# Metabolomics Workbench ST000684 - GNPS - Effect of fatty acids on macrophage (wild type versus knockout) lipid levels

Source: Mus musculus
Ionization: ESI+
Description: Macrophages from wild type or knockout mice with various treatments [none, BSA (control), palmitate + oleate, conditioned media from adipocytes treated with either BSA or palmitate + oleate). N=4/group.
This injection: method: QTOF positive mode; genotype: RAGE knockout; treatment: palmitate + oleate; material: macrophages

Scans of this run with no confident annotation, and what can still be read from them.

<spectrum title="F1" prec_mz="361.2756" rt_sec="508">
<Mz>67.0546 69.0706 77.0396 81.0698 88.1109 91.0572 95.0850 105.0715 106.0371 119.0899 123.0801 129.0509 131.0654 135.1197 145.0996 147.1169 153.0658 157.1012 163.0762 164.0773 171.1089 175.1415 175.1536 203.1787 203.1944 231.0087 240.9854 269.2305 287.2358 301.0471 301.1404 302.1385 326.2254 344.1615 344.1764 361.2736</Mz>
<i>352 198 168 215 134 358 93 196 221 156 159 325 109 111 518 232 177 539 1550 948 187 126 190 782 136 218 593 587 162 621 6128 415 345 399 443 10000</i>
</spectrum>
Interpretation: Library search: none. Formula: undetermined. Small ions: 157.1012 C12H13+, 67.0546 C5H7+.

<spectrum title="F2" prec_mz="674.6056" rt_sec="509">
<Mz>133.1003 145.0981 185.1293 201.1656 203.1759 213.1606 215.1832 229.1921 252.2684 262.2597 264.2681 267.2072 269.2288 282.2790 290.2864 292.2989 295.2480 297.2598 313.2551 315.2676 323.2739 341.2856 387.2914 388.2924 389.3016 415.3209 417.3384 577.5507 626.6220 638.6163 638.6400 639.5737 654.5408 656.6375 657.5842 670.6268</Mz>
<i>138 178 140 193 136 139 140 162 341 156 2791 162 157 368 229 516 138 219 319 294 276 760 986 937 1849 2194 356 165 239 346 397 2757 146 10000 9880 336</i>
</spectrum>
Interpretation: Ion formula C43H80NO4+; adduct and structure open.
Fragment ions: 657.5842 = C43H77O4+ (NH3 lost) | 639.5737 = C43H75O3+ (H2O + NH3 lost) | 341.2856 = C24H37O+ | 292.2989 = C20H38N+ | 264.2681 = C18H34N+

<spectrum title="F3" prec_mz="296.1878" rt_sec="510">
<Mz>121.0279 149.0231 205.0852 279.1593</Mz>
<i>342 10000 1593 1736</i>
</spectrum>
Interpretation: Likely Dibutyl phthalate, CCCCOC(=O)c1ccccc1C(=O)OCCCC or a close isomer (C16H22O4, [M+NH4]+). Likely class: Benzene and substituted derivatives.
Ranked candidates for C16H22O4 [M+NH4]+: Dibutyl phthalate, CCCCOC(=O)c1ccccc1C(=O)OCCCC (0.45) | Diisobutyl phthalate, CC(C)COC(=O)c1ccccc1C(=O)OCC(C)C (0.03) | something else (0.52)
Fragment ions: 279.1593 = C16H23O4+ (NH3 lost) | 149.0231 = C8H5O3+

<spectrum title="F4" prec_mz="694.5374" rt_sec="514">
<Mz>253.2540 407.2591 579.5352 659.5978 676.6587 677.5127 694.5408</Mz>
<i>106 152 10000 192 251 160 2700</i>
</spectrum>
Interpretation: Tentative composition C37H77NO8P+. A better scan would help confirm this.

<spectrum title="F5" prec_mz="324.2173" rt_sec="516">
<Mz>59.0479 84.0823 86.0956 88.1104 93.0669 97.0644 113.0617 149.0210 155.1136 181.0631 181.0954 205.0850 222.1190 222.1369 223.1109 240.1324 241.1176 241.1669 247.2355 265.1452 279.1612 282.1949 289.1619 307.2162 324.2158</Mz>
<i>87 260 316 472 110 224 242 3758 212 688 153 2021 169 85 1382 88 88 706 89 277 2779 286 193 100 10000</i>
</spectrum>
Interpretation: Tentative composition C18H30NO4+. A better scan would help confirm this.

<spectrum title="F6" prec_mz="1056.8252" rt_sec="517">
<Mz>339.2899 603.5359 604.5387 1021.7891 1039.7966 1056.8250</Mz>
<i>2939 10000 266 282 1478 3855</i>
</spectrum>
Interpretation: Tentative composition C60H115NO11P+.
Ranked candidates for C60H111O11P [M+NH4]+: CCCCCCCCC=CCCCCCCCC(=O)OCC(O)COP(=O)(O)OCC(COC(=O)CCCCCCCC=CCCCCCCCC)OC(=O)CCCCCCCC=CCCCCCCCC (0.10) | CCCCCCCCC=CCCCCCCCC(=O)OCC(COP(=O)(O)OCC(CO)OC(=O)CCCCCCCC=CCCCCCCCC)OC(=O)CCCCCCCC=CCCCCCCCC (0.06) | something else (0.84)
Fragment ions: 1056.8250 = C60H115NO11P+ precursor | 1039.7966 = C60H112O11P+ (NH3 lost) | 603.5359 = C39H71O4+ | 339.2899 = C21H39O3+

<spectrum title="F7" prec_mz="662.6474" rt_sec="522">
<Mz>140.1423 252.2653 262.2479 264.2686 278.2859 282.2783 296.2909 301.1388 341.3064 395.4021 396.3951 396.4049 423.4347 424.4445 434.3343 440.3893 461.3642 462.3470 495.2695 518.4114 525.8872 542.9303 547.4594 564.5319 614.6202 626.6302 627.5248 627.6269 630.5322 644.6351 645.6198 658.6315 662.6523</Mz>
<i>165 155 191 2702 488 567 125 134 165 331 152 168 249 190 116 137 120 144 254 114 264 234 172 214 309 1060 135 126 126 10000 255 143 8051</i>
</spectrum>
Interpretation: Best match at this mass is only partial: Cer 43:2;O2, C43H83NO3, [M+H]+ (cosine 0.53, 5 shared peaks). Ranked ion formulas (unconfirmed): C43H84NO3+, score 0.94. Top candidate: [M+H]+ of C43H83NO3. Under C43H84NO3+: fragment formulas: 644.6351 C43H82NO2+, 282.2783 C18H36NO+, 264.2686 C18H34N+. Precursor loses H2O to 644.6351.

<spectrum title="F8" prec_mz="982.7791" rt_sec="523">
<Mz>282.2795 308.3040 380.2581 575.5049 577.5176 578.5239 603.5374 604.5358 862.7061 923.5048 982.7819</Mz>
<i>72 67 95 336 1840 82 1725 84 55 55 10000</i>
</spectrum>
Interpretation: Tentative composition C57H109NO9P+.
Fragment ions: 982.7819 = C57H109NO9P+ precursor | 603.5374 = C39H71O4+ | 577.5176 = C37H69O4+ | 575.5049 = C37H67O4+ | 380.2581 = C25H34NO2+

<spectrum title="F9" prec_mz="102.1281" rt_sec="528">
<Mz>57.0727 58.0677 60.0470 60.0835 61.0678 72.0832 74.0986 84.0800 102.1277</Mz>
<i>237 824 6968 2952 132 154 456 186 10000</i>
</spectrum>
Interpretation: Tentative composition C6H16N+.

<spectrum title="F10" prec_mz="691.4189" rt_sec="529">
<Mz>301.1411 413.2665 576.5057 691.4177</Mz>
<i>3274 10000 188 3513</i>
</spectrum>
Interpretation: Tentative composition C40H60NaO8+.
Fragment ions: 691.4177 = C40H60NaO8+ precursor | 301.1411 = C16H22NaO4+

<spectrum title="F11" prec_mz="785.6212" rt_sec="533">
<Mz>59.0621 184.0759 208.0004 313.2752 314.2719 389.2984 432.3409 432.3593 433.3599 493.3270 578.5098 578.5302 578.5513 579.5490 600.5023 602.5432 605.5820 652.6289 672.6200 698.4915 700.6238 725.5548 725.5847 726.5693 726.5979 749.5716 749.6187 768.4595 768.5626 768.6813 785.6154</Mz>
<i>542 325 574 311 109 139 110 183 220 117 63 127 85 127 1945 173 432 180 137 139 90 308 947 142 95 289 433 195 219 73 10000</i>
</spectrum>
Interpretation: Tentative composition C44H86N2O7P+. A better scan would help confirm this.

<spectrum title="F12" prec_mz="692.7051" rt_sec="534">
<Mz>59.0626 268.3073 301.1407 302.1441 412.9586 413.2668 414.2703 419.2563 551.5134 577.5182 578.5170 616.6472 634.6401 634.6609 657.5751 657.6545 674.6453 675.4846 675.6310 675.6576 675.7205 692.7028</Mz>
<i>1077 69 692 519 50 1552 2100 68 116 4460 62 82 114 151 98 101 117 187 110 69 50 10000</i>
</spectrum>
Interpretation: Tentative composition C44H90N3O2+. This ion alone may not settle the call.

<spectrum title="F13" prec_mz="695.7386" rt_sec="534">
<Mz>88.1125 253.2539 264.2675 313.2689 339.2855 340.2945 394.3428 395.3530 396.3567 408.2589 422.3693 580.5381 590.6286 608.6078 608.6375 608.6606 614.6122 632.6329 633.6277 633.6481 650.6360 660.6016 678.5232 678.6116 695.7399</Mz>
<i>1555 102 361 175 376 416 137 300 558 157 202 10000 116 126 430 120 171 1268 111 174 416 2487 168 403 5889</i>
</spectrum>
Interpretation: Likely inorganic or metal-containing ion.

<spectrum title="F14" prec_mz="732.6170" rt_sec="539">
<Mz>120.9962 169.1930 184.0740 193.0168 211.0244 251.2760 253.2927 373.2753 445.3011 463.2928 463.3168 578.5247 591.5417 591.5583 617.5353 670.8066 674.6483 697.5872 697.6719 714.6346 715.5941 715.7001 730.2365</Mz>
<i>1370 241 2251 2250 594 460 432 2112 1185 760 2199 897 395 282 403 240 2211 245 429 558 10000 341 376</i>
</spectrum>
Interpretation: Tentative composition C45H82NO6+. A better scan would help confirm this.

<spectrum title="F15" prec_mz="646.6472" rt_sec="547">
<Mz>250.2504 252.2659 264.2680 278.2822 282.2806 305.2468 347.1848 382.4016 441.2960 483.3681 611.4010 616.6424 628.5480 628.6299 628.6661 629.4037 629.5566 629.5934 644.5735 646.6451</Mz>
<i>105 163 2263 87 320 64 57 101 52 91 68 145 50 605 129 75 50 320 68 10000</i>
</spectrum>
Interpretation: Tentative composition C43H84NO2+. A better scan would help confirm this.
Fragment ions: 646.6451 = C43H84NO2+ precursor | 264.2680 = C18H34N+

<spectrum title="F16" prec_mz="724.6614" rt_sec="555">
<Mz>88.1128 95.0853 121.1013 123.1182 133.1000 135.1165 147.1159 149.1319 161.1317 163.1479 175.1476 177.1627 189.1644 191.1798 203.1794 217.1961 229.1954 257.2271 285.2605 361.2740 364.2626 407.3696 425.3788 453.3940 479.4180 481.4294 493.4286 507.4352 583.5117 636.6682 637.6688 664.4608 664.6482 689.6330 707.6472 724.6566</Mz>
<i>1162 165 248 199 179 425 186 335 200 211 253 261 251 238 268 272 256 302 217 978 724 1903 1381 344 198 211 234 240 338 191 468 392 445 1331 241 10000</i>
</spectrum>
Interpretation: Tentative composition C48H86NO3+.
Fragment ions: 724.6566 = C48H86NO3+ precursor | 664.6482 = C47H84O+• | 493.4286 = C34H55NO+• | 481.4294 = C33H55NO+• | 453.3940 = C31H51NO+• | 425.3788 = C30H49O+ | 364.2626 = C25H34NO+ | 361.2740 = C23H37O3+ | 257.2271 = C19H29+ | 229.1954 = C17H25+ | 217.1961 = C16H25+ | 203.1794 = C15H23+ | 191.1798 = C14H23+ | 189.1644 = C14H21+ | 177.1627 = C13H21+ | 175.1476 = C13H19+ | 163.1479 = C12H19+ | 161.1317 = C12H17+ | 149.1319 = C11H17+ | 147.1159 = C11H15+ | 135.1165 = C10H15+ | 121.1013 = C9H13+ | 95.0853 = C7H11+
